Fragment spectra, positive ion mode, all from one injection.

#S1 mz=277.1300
	157.0495, 100 C7H9O4+
	230.0529, 50
	248.0634, 21
	153.0547, 13
	231.0551, 8
	229.0496, 7
	249.0654, 4
	202.0580, 4
	203.0914, 4
	133.0497, 3
	125.0599, 3
	129.0184, 3
	139.0390, 2
	185.0445, 2
Result: Tentatively Triethyl citrate, CCOC(=O)CC(O)(CC(=O)OCC)C(=O)OCC or a related isomer (C12H20O7, [M+H]+). Confidence 0.65. It comes off at 2090 s.
Possible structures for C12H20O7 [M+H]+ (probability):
Triethyl citrate, CCOC(=O)CC(O)(CC(=O)OCC)C(=O)OCC 0.42
something else 0.58

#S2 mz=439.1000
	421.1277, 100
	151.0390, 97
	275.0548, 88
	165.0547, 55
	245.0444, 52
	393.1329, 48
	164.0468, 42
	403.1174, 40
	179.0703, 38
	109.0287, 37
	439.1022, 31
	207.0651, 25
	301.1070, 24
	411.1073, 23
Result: Mass differences fit CO to 411.1073. Small ions: 109.0287 C6H5O2+. No confident formula. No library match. It comes off at 2067 s.

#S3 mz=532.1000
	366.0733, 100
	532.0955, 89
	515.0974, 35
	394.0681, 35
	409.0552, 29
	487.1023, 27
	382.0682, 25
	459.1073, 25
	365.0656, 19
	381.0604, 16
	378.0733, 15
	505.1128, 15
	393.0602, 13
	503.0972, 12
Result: Ranked ion formulas (unconfirmed): C29H19NNaO8+ (score 0.16, explains 92%). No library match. It comes off at 2059 s.

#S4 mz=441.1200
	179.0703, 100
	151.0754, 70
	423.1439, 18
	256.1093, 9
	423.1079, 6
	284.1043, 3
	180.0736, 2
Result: Ranked ion formulas (unconfirmed): C23H21O9+ (score 0.74, explains 83%). Assuming C23H21O9+: fragment formulas: 423.1079 C23H19O8+, 179.0703 C10H11O3+, 151.0754 C9H11O2+. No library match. It comes off at 2093 s.

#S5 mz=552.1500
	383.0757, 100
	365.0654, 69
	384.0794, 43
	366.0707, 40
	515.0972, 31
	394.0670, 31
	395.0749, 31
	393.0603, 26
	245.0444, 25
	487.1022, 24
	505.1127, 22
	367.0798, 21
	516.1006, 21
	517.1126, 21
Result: Mass differences fit H2O + NH3 to 517.1126. No confident formula. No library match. It comes off at 2075 s.

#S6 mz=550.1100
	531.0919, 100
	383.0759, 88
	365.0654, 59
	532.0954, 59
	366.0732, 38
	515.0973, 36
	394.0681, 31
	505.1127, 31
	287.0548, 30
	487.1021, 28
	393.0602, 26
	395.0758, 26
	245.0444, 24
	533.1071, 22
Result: Ranked ion formulas (unconfirmed): C26H20N3O11+ (score 0.46, explains 93%); C29H19F3NO7+ (score 0.08, explains 89%). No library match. It comes off at 2077 s.

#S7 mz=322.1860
	157.0495, 100 C7H9O4+
	203.0914, 48 C9H15O5+
	287.1851, 36
	243.1589, 18 C13H23O4+
	219.1016, 14 C13H15O3+
	281.0417, 14
	149.0233, 14 C8H5O3+
	289.1067, 13
	243.0648, 8
	151.0388, 8 C8H7O3+
	299.0617, 8
	279.1228, 7
	151.0965, 6 C6H15O4+
	139.0388, 6 C7H7O3+
Result: Ion formula probably C14H28NO7+. Confidence 0.58. It comes off at 2061 s.

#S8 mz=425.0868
	407.0760, 100 C22H15O8+
	213.1485, 56
	283.0237, 21
	425.0870, 15 C22H17O9+ precursor
	407.1122, 13
	408.0796, 9
	214.1519, 9
	379.1177, 9
	284.0314, 7
	151.0390, 6 C8H7O3+
	301.0341, 5 C15H9O7+
	389.1019, 4
	165.0547, 4 C9H9O3+
	259.0601, 4
Result: C22H17O9+; most likely C22H16O9 as [M+H]+. No structure assigned. Confidence 0.86. It comes off at 2075 s.

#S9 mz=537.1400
	243.0651, 100 C14H11O4+
	299.0616, 19 C9H15O11+
	259.0601, 15 C14H11O5+
	273.0757, 9 C15H13O5+
	167.0339, 7 C8H7O4+
	231.0651, 6 C13H11O4+
	300.0616, 6
	403.1175, 6 C24H19O6+
	167.0555, 6 C5H11O6+
	261.0757, 5 C14H13O5+
	277.0708, 5 C14H13O6+
	473.1226, 5 C27H21O8+
	247.0601, 5 C13H11O5+
	519.1269, 5
Result: Ion formula probably C28H25O11+. Confidence 0.60. It comes off at 2072 s.

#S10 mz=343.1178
	325.1069, 100 C19H17O5+
	325.0684, 38
	343.1179, 20 C19H19O6+ precursor
	205.0860, 17 C12H13O3+
	311.0912, 14 C18H15O5+
	133.0261, 13
	163.0754, 10 C10H11O2+
	283.0965, 9 C17H15O4+
	297.1121, 9 C18H17O4+
	275.0550, 9 C14H11O6+
	101.0238, 9 C4H5O3+
	179.0704, 8 C10H11O3+
	326.1106, 7
	310.0835, 6
Result: C19H19O6+; most likely C19H18O6 as [M+H]+. No structure assigned. Confidence 0.83. It comes off at 2095 s.

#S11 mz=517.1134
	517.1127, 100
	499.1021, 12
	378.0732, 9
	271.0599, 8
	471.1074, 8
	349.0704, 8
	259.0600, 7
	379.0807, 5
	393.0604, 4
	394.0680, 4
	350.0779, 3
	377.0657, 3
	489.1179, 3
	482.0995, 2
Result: Possibly a dimer of the ion at 259.0600. Ranked ion formulas (unconfirmed): C28H21O10+ (score 0.89, explains 96%). Assuming C28H21O10+: main product ions: 499.1021 C28H19O9+, 489.1179 C27H21O9+, 471.1074 C27H19O8+, 393.0604 C21H13O8+, 379.0807 C21H15O7+, 377.0657 C21H13O7+, 349.0704 C20H13O6+, 271.0599 C15H11O5+, 259.0600 C14H11O5+. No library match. It comes off at 2073 s.

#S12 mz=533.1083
	366.0732, 100 C20H14O7+•
	533.1075, 87 C28H21O11+ precursor
	409.0553, 58 C21H13O9+
	515.0972, 52 C28H19O10+
	394.0682, 39 C21H14O8+•
	487.1022, 29 C27H19O9+
	459.1073, 25 C26H19O8+
	382.0681, 25 C20H14O8+•
	381.0603, 23 C20H13O8+
	395.0757, 20 C21H15O8+
	365.0654, 18 C20H13O7+
	410.0623, 16
	505.1127, 14 C27H21O10+
	353.0655, 11 C19H13O7+
Result: C28H21O11+; most likely C28H20O11 as [M+H]+. No structure assigned. Confidence 0.84. It comes off at 2072 s.

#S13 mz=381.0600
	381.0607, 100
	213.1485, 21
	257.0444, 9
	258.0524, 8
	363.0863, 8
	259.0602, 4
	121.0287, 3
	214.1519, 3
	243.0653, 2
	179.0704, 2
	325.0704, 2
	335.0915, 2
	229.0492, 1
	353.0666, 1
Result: Ion formula probably C20H13O8+. May be an in-source fragment. It comes off at 2088 s.

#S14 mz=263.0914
	139.0390, 100 C7H7O3+
	123.0443, 31 C7H7O2+
	263.0915, 21 C14H15O5+ precursor
	125.0599, 20 C7H9O2+
	141.0547, 19 C7H9O3+
	124.0521, 10
	111.0444, 6 C6H7O2+
	140.0470, 5
	244.0687, 5
	234.0842, 4
	124.0476, 4
	234.1125, 4
	216.1020, 4
	239.0001, 3
Result: Tentatively violaceol-II, Cc1cc(O)c(Oc2cc(C)cc(O)c2O)c(O)c1 or a related isomer (C14H14O5, [M+H]+). Class: Benzene and substituted derivatives. Confidence 0.69. It comes off at 2083 s.
Possible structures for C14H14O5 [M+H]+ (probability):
violaceol i, Cc1cc(O)c(O)c(Oc2cc(C)cc(O)c2O)c1 0.22
violaceol-II, Cc1cc(O)c(Oc2cc(C)cc(O)c2O)c(O)c1 0.17
3-(2,3-dihydroxy-6-methylphenoxy)-4-methylbenzene-1,2-diol, Cc1ccc(O)c(O)c1Oc1c(C)ccc(O)c1O 0.05
3-(2,3-dihydroxy-4-methylphenoxy)-6-methylbenzene-1,2-diol, Cc1ccc(Oc2ccc(C)c(O)c2O)c(O)c1O 0.03
something else 0.53

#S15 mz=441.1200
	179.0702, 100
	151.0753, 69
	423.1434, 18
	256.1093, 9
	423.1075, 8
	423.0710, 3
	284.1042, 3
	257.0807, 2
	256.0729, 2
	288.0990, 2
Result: Ranked ion formulas (unconfirmed): C23H21O9+ (score 0.66, explains 88%); C24H17N4O5+ (score 0.28, explains 79%). Assuming C23H21O9+: peaks explained: 423.1075 C23H19O8+, 179.0702 C10H11O3+, 151.0753 C9H11O2+. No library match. It comes off at 2060 s.

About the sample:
Species: Aspergillus nidulans
Instrument: Q Exactive
Study design: Aspergillus nidulans wild type is compared with a strain in which the histone deacetylase RpdA is knocked down, to see how HDAC loss changes the secondary metabolome. Three biological replicates of each strain were extracted with organic solvent.
Preparation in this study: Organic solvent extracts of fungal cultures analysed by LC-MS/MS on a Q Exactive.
Genotype: rpdA knockdown
Strain: FGSC A4
Extract: organic solvent extract
Title: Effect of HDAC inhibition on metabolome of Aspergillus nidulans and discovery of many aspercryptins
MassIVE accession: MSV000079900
